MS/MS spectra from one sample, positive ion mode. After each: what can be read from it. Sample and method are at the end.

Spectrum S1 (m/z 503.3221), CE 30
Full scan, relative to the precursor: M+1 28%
(81.0701 36)[C6H9+] (93.0700 32)[C7H9+] (95.0857 24)[C7H11+] (107.0859 15)[C8H11+] (109.1012 13)[C8H13+] (117.0852 100) (121.1013 28)[C9H13+] (123.1171 32)[C9H15+] (137.0598 30)[C8H9O2+] (139.1122 15)[C9H15O+]
ID: The ion is C26H47O9+. This scan alone may not settle the call. Retention 4.7 min.

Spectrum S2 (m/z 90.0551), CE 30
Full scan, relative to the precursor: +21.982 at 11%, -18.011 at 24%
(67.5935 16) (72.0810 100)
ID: The ion is C3H8NO2+. This scan alone may not settle the call. Much of the strong signal is not assigned to this ion. Retention 1.8 min.

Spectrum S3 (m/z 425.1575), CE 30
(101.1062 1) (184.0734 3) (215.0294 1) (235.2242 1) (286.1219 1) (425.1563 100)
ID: Not annotated. The spectrum may be mixed. Retention 2.9 min.

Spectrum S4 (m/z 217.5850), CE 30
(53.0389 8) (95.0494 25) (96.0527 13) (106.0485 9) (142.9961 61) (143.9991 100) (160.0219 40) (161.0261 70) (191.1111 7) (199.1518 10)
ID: Unknown. Retention 1.2 min.

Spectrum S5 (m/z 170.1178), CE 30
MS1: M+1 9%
(55.0546 21)[C4H7+] (83.0857 43)[C6H11+] (97.1013 69)[C7H13+] (107.0856 56)[C8H11+] (124.1123 29)[C8H14N+] (125.0963 62)[C8H13O+] (135.0805 30)[C9H11O+] (142.1229 29)[C8H16NO+] (155.0340 100) (170.1179 53)[C9H16NO2+ precursor]
ID: The ion is C9H16NO2+. Retention 3.7 min.
Ranked candidates for C9H17NO3 [M+H-H2O]+: 0.10 9-amino-9-oxononanoic acid, NC(=O)CCCCCCCC(=O)O | 0.90 something else

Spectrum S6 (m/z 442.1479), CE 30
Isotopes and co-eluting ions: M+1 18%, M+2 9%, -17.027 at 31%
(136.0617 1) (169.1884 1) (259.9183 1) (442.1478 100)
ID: The ion is C18H29KNO9+. Another ion of the same compound would help confirm this. Retention 4.5 min.

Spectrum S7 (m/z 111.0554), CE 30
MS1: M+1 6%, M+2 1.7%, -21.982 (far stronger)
(68.0497 100)[C4H6N+] (70.0653 15) (94.0288 15)[C5H4NO+] (96.0682 7) (111.0555 26)[C5H7N2O+ precursor]
ID: C5H7N2O+; most likely C5H6N2O as [M+H]+. No structure assigned. Retention 1.4 min.

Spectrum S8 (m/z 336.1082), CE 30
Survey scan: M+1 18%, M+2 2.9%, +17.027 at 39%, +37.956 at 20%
(117.0573 2) (130.0652 6)[C9H8N+] (145.0523 9) (160.0757 100)[C10H10NO+] (304.0819 4) (305.0896 3) (336.1081 3)[C16H18NO7+ precursor]
ID: Tentatively COn1cc(CC2(O)C(=O)OC3C(O)COC32O)c2ccccc21 or a related isomer (C16H17NO7, [M+H]+). Retention 1.3 min.
Ranked candidates for C16H17NO7 [M+H]+: 0.55 COn1cc(CC2(O)C(=O)OC3C(O)COC32O)c2ccccc21 | 0.45 something else

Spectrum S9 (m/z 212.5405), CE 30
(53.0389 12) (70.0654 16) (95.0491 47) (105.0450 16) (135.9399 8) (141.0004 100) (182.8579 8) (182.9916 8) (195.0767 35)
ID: No confident match or formula. Retention 3.1 min.

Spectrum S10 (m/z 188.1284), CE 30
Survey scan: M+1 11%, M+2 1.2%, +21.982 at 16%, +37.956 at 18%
(83.0857 9)[C6H11+] (97.1013 18)[C7H13+] (107.0857 24)[C8H11+] (124.1124 15)[C8H14N+] (125.0962 30)[C8H13O+] (135.0806 18)[C9H11O+] (142.1229 20)[C8H16NO+] (153.0911 17)[C9H13O2+] (170.0815 100) (170.1176 89)[C9H16NO2+]
ID: C9H18NO3+; most likely C9H17NO3 as [M+H]+. No structure assigned. Likely class: Fatty Acyls. Retention 1.7 min.
Ranked candidates for C9H17NO3 [M+H]+: 0.34 9-amino-9-oxononanoic acid, NC(=O)CCCCCCCC(=O)O | 0.07 8-amino-7-oxononanoic acid, CC(N)C(=O)CCCCCC(=O)O | 0.05 8-amino-2-methyl-8-oxooctanoic acid, CC(CCCCCC(N)=O)C(=O)O | 0.54 something else

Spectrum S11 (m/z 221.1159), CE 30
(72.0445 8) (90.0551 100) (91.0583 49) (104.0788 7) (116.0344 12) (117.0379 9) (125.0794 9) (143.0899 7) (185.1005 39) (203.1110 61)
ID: Fragments with one fitting formula: 72.0445 C3H6NO+. The spectrum may be mixed. Retention 3.3 min.

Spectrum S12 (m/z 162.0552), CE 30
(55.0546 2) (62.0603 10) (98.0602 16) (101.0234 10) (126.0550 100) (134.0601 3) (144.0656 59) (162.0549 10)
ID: The ion is C9H8NO2+. The spectrum may be mixed. Retention 4.5 min.

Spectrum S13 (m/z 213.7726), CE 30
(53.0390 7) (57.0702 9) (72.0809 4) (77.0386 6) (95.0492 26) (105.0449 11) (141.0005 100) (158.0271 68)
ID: Unknown. The spectrum may be mixed. Retention 4.9 min.

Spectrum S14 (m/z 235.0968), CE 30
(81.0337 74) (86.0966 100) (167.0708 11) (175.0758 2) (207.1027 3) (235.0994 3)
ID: Fragments with one fitting formula: 167.0708 C9H11O3+, 86.0966 C5H12N+, 81.0337 C5H5O+. The spectrum may be mixed. Retention 1.9 min.

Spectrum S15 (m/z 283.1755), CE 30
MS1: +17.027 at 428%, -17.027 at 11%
(89.0598 100)[C4H9O2+] (133.0861 39)[C6H13O3+] (177.1122 7)[C8H17O4+] (283.1746 10)[C12H27O7+ precursor]
ID: [M+H]+ of C12H26O7, probably Hexaethylene glycol, OCCOCCOCCOCCOCCOCCO. Likely class: Organooxygen compounds. Retention 1.4 min.
Ranked candidates for C12H26O7 [M+H]+: 0.83 Hexaethylene glycol, OCCOCCOCCOCCOCCOCCO | 0.17 something else

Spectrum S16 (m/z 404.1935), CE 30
(85.0285 29)[C4H5O2+] (109.0649 7)[C7H9O+] (123.1170 37)[C9H15+] (131.0857 11)[C10H11+] (147.0806 13)[C10H11O+] (151.0756 77)[C9H11O2+] (189.1276 53)[C13H17O+] (207.1382 100)[C13H19O2+] (225.1492 9)[C13H21O3+] (369.1908 18)
ID: Best ion formula, uncertain: C18H30NO9+. This scan alone may not settle the call. The spectrum may be mixed. Retention 3.9 min.

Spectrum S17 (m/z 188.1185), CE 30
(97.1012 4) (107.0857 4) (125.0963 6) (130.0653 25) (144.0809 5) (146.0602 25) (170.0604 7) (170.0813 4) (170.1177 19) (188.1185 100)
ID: Best ion formula, uncertain: C11H14N3+. The spectrum may be mixed. Retention 2.7 min.

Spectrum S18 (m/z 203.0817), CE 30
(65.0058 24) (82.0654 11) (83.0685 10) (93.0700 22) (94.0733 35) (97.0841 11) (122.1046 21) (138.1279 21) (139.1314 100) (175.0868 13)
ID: Best ion formula, uncertain: C11H11N2O2+. This scan alone may not settle the call. The spectrum may be mixed. Retention 1.1 min.

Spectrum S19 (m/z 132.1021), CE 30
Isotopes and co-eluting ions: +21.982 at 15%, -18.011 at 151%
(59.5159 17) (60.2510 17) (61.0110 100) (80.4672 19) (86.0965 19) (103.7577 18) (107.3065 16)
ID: The ion is C6H14NO2+. This scan alone may not settle the call. Much of the strong signal is not assigned to this ion. Retention 1.4 min.

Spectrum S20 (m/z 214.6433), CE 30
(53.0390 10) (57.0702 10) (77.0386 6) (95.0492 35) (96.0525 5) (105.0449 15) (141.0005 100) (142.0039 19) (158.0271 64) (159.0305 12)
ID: Unassigned. Retention 1.3 min.

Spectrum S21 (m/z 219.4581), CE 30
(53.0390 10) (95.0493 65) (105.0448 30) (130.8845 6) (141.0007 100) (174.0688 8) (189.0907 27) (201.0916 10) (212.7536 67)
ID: Unassigned. Retention 3.1 min.

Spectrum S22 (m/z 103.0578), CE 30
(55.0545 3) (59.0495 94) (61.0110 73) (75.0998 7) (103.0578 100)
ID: The ion is C5H11S+. The spectrum may be mixed. Retention 1.2 min.

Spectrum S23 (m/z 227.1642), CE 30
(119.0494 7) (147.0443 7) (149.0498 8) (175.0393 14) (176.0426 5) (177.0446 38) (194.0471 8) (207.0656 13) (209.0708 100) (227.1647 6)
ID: The ion is C13H23O3+. This scan alone may not settle the call. Much of the strong signal is not assigned to this ion. The spectrum may be mixed. Retention 2.9 min.

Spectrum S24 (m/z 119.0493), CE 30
(53.0391 4) (55.0546 23) (65.0058 3) (65.0389 3) (91.0544 100)[C7H7+] (95.0491 8) (96.0530 14) (105.0451 2) (106.0481 4) (119.0520 37)
ID: Best ion formula, uncertain: C8H7O+. The spectrum may be mixed. Retention 2.0 min.
Ranked candidates: 0.07 Benzofuran, c1ccc2occc2c1 as [M+H]+ | 0.05 Phenylacetic acid, O=C(O)Cc1ccccc1 as [M+H-H2O]+ | 0.03 Isobenzofuran, c1ccc2cocc2c1 as [M+H]+ | 0.85 something else

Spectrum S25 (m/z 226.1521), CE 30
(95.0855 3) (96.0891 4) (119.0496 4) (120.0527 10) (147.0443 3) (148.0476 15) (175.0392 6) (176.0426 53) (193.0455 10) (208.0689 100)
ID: The ion is C13H21O3+. The selected precursor is its M+1 isotope peak. The spectrum may be mixed. Retention 3.0 min.

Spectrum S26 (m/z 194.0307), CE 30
(68.0498 10)[C4H6N+] (70.0653 76)[C4H8N+] (71.0730 6) (87.0265 40)[C4H7S+] (96.0443 9)[C5H6NO+] (98.0600 7)[C5H8NO+] (117.0371 30)[C5H9OS+] (130.0323 100)[C5H8NOS+] (134.0637 5)[C5H12NOS+] (194.0302 12)[C6H12NO2S2+ precursor]
ID: Best ion formula, uncertain: C6H12NO2S2+. The spectrum may be mixed. Retention 1.5 min.
Ranked candidates for C6H11NO2S2 [M+H]+: 0.14 C[S+]([O-])C=CCCNC(=O)S (in silico) | 0.86 something else

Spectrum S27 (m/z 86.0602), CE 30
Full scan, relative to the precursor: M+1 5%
(58.0655 1)[C3H8N+] (68.0497 1)[C4H6N+] (69.0337 7)[C4H5O+] (86.0602 100)[C4H8NO+ precursor]
ID: Tentatively 2-Pyrrolidinone, OC1=NCCC1 or a related isomer (C4H7NO, [M+H]+). Retention 2.1 min.
Ranked candidates: 0.33 2-Pyrrolidinone, OC1=NCCC1 as [M+H]+ | 0.05 gamma-Aminobutyric acid, NCCCC(=O)O as [M+H-H2O]+ | 0.62 something else

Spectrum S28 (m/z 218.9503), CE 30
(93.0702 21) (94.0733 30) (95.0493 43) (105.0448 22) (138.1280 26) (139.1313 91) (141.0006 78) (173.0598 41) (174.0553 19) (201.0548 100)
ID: Not annotated. Retention 5.0 min.

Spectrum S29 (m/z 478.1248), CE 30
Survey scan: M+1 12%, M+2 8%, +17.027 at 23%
(69.0700 14)[C5H9+] (79.0542 9)[C6H7+] (82.0652 10)[C5H8N+] (85.0286 14)[C4H5O2+] (93.0700 26)[C7H9+] (96.0809 10)[C6H10N+] (121.1015 11)[C9H13+] (138.1279 61)[C9H16N+] (155.0893 7)[C9H15S+] (236.1141 100)
ID: Tentatively (Methylsulfanyl)octyl glucosinolate, CSCCCCCCCCC(=NOS(=O)(=O)O)SC1OC(CO)C(O)C(O)C1O (C16H31NO9S3, [M+H]+). Likely class: Organooxygen compounds. Retention 5.0 min.
Ranked candidates for C16H31NO9S3 [M+H]+: 0.53 (Methylsulfanyl)octyl glucosinolate, CSCCCCCCCCC(=NOS(=O)(=O)O)SC1OC(CO)C(O)C(O)C1O | 0.47 something else

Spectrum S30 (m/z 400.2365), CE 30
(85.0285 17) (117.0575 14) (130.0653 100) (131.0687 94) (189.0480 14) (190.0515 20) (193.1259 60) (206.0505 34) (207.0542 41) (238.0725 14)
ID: Fragments with one fitting formula: 130.0653 C9H8N+, 85.0285 C4H5O2+. The spectrum may be mixed. Retention 5.1 min.

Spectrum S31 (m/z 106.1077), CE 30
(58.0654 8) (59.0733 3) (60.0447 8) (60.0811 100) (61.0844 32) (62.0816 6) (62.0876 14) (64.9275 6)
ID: Not annotated. The spectrum may be mixed. Retention 3.1 min.

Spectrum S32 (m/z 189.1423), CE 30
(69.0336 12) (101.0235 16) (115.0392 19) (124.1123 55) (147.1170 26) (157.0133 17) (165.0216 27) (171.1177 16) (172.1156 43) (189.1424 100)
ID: Precursor loses NH3 to 172.1156. The spectrum may be mixed. Retention 2.6 min.

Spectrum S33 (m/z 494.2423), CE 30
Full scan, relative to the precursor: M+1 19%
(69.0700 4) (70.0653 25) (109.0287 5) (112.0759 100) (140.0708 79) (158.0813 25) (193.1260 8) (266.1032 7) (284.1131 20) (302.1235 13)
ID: Candidate ion formulas, none certain: C22H40NO9S+ 0.55. If C22H40NO9S+: fragments: 302.1235 C13H20NO7+, 284.1131 C13H18NO6+, 266.1032 C13H16NO5+, 193.1260 C9H21O2S+, 158.0813 C7H12NO3+, 109.0287 C6H5O2+. Retention 4.1 min.

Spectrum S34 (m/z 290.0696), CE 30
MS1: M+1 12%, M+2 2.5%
(85.0285 68)[C4H5O2+] (158.0270 12)[C6H8NO2S+] (180.0658 15)[C9H10NO3+] (186.0761 15)[C8H12NO4+] (198.0763 60)[C9H12NO4+] (216.0327 23)[C8H10NO4S+] (226.0535 39)[C10H12NO3S+] (244.0641 100)[C10H14NO4S+] (272.0589 59)[C11H14NO5S+] (290.0694 53)[C11H16NO6S+ precursor]
ID: C11H16NO6S+; most likely C11H15NO6S as [M+H]+. No structure assigned. Retention 2.3 min.

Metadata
Organism: Arabidopsis thaliana
Acquired on: Thermo Q Exactive HF hybrid Orbitrap
Material: plant tissue
Method: HILIC amide, positive mode
Title: Arabidopsis Nit1 knockout metabolomics
Accession: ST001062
